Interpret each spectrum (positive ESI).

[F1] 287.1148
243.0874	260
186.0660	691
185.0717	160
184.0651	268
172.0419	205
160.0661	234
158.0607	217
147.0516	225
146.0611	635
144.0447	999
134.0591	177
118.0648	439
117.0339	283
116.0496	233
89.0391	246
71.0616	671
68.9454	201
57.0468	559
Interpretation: Low-mass fragments fit 116.0496 C8H6N+, 89.0391 C7H5+, 71.0616 C3H7N2+. Formula candidates: C12H20N2O4P+ (score 0.11, explains 86%). It comes off at 0.5 min.

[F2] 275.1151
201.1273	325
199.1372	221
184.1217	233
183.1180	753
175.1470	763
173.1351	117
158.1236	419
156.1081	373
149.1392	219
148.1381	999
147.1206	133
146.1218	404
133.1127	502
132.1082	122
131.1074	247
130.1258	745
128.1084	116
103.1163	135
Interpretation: Low-mass fragments fit 131.1074 C7H15O2+. It comes off at 0.6 min.

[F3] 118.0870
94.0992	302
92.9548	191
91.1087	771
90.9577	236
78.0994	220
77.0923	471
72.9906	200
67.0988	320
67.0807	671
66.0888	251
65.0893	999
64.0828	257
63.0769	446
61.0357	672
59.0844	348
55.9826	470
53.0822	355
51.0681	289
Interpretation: Best ion formula, uncertain: C5H12NO2+. This scan alone may not settle the call. Some main peaks are unassigned, so the spectrum may be mixed. It comes off at 0.6 min.

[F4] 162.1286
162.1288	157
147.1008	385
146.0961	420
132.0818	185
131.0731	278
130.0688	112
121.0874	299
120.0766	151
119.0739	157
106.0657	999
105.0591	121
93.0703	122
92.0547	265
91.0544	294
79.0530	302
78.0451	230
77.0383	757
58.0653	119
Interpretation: Losses from the precursor: C4H8 to 106.0657. Low-mass fragments fit 146.0961 C10H12N+, 106.0657 C7H8N+, 93.0703 C7H9+, 91.0544 C7H7+, 58.0653 C3H8N+. Formula candidates: C11H16N+ (score 0.42, explains 74%). It comes off at 0.6 min.

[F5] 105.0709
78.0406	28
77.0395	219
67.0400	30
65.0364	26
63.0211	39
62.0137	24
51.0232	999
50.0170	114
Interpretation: Losses from the precursor: C2H4 to 77.0395. Low-mass fragments fit 77.0395 C6H5+, 51.0232 C4H3+. It comes off at 0.6 min.

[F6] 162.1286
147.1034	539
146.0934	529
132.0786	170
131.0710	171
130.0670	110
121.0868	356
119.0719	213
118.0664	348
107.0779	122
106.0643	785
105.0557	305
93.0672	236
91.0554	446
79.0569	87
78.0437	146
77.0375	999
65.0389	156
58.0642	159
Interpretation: Best ion formula, uncertain: C11H16N+. This scan alone may not settle the call. Estimated probability 0.52. It comes off at 0.7 min.
Peak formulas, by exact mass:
m/z 58.0642 C3H8N+
m/z 65.0389 C5H5+
m/z 77.0375 C6H5+
m/z 91.0554 C7H7+
m/z 106.0643 C7H8N+
m/z 118.0664 C8H8N+

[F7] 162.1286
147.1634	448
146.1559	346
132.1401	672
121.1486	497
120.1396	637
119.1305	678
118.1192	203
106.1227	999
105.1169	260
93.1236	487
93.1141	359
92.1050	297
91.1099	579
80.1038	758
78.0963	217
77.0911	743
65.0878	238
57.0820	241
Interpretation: Best ion formula, uncertain: C11H16N+. This scan alone may not settle the call. Some main peaks are unassigned, so the spectrum may be mixed. It comes off at 0.7 min.

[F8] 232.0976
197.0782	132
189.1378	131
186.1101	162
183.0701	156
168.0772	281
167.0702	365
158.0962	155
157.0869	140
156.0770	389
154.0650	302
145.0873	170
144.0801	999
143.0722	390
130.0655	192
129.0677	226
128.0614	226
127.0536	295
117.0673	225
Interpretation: Low-mass fragments fit 158.0962 C11H12N+, 130.0655 C9H8N+. Formula candidates: C13H14NO3+ (score 0.31, explains 71%); C10H18NO3S+ (score 0.12, explains 65%). It comes off at 0.7 min.

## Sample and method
Species named by the depositors: Marine sponges, algae and tunicates
Study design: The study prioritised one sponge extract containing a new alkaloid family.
Material: marine sponge n-BuOH extract
Method: UPLC-QTOF MS/MS, Agilent 6545
Extract: n-BuOH partition of EtOH extract
Dataset: Marine Specimens Lab
